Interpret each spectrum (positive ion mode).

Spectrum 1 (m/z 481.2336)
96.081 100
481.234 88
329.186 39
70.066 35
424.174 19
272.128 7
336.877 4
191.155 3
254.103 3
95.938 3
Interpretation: Ion C27H33N2O6+, likely [M+H]+ of C27H32N2O6; structure open. Retention time: 2.3 min.
Fragment ions: 481.234: C27H33N2O6+ precursor | 424.174: C24H26NO6+ | 329.186: C19H25N2O3+ | 272.128: C16H18NO3+ | 96.081: C6H10N+ | 70.066: C4H8N+

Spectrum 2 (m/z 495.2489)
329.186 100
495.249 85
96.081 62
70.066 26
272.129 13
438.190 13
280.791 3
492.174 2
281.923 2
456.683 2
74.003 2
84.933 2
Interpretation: Tentative composition C28H35N2O6+. Retention time: 2.1 min.
Fragment ions: 495.249: C28H35N2O6+ precursor | 438.190: C25H28NO6+ | 329.186: C19H25N2O3+ | 272.129: C16H18NO3+ | 96.081: C6H10N+ | 70.066: C4H8N+

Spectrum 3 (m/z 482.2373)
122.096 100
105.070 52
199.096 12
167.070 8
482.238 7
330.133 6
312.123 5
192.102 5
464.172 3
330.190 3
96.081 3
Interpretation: Tentative composition C27H33N2O6+. The selected precursor is its M+1 isotope peak. Retention time: 2.1 min.

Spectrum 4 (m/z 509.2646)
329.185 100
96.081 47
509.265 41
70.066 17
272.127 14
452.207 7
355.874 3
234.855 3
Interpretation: Ion C29H37N2O6+, likely [M+H]+ of C29H36N2O6; structure open. Retention time: 2.0 min.
Fragment ions: 509.265: C29H37N2O6+ precursor | 452.207: C26H30NO6+ | 329.185: C19H25N2O3+ | 96.081: C6H10N+ | 70.066: C4H8N+

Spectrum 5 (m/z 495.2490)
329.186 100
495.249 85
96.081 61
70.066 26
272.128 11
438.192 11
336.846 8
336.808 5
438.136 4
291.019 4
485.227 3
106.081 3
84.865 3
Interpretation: Tentative composition C28H35N2O6+. Retention time: 2.1 min.
Fragment ions: 495.249: C28H35N2O6+ precursor | 438.192: C25H28NO6+ | 329.186: C19H25N2O3+ | 272.128: C16H18NO3+ | 96.081: C6H10N+ | 70.066: C4H8N+

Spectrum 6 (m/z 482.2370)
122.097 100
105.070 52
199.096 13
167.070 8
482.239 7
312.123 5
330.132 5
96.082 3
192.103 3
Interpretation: Tentative composition C27H33N2O6+. The selected precursor is its M+1 isotope peak. Retention time: 2.1 min.

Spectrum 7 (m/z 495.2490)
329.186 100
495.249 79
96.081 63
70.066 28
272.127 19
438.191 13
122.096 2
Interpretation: Tentative composition C28H35N2O6+. Retention time: 2.0 min.
Fragment ions: 495.249: C28H35N2O6+ precursor | 438.191: C25H28NO6+ | 329.186: C19H25N2O3+ | 272.127: C16H18NO3+ | 96.081: C6H10N+ | 70.066: C4H8N+

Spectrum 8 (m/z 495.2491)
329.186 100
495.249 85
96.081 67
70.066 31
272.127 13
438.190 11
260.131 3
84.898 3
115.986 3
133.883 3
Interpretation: Tentative composition C28H35N2O6+. Retention time: 2.1 min.
Fragment ions: 495.249: C28H35N2O6+ precursor | 438.190: C25H28NO6+ | 329.186: C19H25N2O3+ | 96.081: C6H10N+ | 70.066: C4H8N+

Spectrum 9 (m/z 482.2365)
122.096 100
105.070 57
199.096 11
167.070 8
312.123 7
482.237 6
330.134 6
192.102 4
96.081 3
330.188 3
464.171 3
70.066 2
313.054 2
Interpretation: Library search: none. Tentative formulas, best first: C28H36NO4S+ (score 0.20, explains 79%). Fragments with one fitting formula: 122.096 C8H12N+, 105.070 C8H9+. Retention time: 2.0 min.

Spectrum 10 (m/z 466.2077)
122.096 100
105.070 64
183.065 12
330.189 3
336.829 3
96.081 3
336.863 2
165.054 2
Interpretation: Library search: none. Tentative formulas, best first: C23H32NO9+ (score 0.68, explains 65%). The first would be C23H28O9 as [M+NH4]+. If C23H32NO9+: peaks explained: 183.065 C9H11O4+, 105.070 C8H9+. Retention time: 2.1 min.

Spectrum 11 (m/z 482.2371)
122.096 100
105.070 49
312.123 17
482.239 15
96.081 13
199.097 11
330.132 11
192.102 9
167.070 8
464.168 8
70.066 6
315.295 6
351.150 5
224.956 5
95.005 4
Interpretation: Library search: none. No formula scored well. Fragments with one fitting formula: 122.096 C8H12N+, 105.070 C8H9+, 96.081 C6H10N+, 70.066 C4H8N+. Retention time: 2.1 min.

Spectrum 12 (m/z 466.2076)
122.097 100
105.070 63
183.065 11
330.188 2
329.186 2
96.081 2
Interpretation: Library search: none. No formula scored well. Fragments with one fitting formula: 122.097 C8H12N+, 105.070 C8H9+. Retention time: 2.1 min.

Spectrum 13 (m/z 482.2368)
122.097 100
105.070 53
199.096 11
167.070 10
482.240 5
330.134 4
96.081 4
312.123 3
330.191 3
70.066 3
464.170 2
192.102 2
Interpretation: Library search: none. No formula scored well. Fragments with one fitting formula: 122.097 C8H12N+, 105.070 C8H9+. Retention time: 2.1 min.

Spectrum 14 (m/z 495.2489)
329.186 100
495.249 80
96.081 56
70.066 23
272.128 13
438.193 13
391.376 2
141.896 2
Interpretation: Tentative composition C28H35N2O6+. Retention time: 2.0 min.
Fragment ions: 495.249: C28H35N2O6+ precursor | 438.193: C25H28NO6+ | 329.186: C19H25N2O3+ | 272.128: C16H18NO3+ | 96.081: C6H10N+ | 70.066: C4H8N+

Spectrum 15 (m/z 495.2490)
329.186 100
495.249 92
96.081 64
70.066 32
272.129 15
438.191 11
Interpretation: Tentative composition C28H35N2O6+. Retention time: 2.1 min.
Fragment ions: 495.249: C28H35N2O6+ precursor | 438.191: C25H28NO6+ | 329.186: C19H25N2O3+ | 272.129: C16H18NO3+ | 96.081: C6H10N+ | 70.066: C4H8N+

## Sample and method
Organism or sample type: Areca catechu
Acquired on: Orbitrap Fusion
Setting: botanical garden, adult live plants
Material: stem
Data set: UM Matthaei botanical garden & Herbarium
